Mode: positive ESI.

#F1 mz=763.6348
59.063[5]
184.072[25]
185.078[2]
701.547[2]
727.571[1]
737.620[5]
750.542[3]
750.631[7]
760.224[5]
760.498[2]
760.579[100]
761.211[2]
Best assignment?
Best ion formula, uncertain: C49H83N2O4+. Another ion of the same compound would help confirm this. Observed at 8.8 min.

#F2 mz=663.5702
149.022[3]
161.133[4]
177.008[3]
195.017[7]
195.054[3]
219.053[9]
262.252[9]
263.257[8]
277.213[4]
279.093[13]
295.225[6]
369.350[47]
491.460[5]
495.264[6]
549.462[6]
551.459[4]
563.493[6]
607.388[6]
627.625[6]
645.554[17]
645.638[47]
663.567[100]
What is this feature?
Best ion formula, uncertain: C45H75O3+. This scan alone may not settle the call. Observed at 8.8 min.

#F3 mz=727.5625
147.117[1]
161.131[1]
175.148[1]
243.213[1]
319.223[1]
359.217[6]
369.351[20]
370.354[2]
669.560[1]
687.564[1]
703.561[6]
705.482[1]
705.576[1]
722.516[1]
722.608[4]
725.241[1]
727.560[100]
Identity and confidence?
Likely the lipid CE 20:4;O2 (C47H76O4, [M+Na]+). Another ion of the same compound would help confirm this. Confidence 0.79. Observed at 8.8 min.

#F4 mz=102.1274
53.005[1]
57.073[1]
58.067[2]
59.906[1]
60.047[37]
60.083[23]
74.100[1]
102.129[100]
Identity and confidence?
Best ion formula, uncertain: C6H16N+. Observed at 8.6 min.

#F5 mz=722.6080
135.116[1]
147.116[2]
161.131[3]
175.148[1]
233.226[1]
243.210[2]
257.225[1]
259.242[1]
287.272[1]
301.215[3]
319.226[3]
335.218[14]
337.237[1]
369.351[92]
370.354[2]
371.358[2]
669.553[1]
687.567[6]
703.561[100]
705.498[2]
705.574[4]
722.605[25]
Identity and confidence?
Ion formula C47H80NO4+; adduct and structure open. This scan alone may not settle the call. Observed at 8.8 min.

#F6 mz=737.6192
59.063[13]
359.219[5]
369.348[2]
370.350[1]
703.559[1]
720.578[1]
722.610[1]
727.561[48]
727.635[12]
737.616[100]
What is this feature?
Best ion formula, uncertain: C47H81N2O4+. Another ion of the same compound would help confirm this. Observed at 8.8 min.

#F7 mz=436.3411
121.029[2]
149.023[100] C8H5O3+
167.035[9] C8H7O4+
191.071[2]
279.161[6] C16H23O4+ (C10H23N lost)
369.350[2]
391.284[22] C24H39O4+ (C2H7N lost)
419.324[2]
436.340[11] C26H46NO4+ precursor
Which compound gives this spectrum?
C26H46NO4+; most likely C26H42O4 as [M+NH4]+. No structure assigned. Class: Benzene and substituted derivatives. This scan alone may not settle the call. Confidence 0.88. Observed at 8.9 min.

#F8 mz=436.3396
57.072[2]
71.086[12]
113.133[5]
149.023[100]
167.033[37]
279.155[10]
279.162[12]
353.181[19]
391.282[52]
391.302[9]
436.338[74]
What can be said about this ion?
Neutral losses: C2H7N to 391.282. Small ions: 71.086 C5H11+. Formula: undetermined. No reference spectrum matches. Observed at 8.3 min.

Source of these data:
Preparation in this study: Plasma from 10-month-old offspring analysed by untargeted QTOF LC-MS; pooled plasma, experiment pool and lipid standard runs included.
Run type: pooled QC
Title: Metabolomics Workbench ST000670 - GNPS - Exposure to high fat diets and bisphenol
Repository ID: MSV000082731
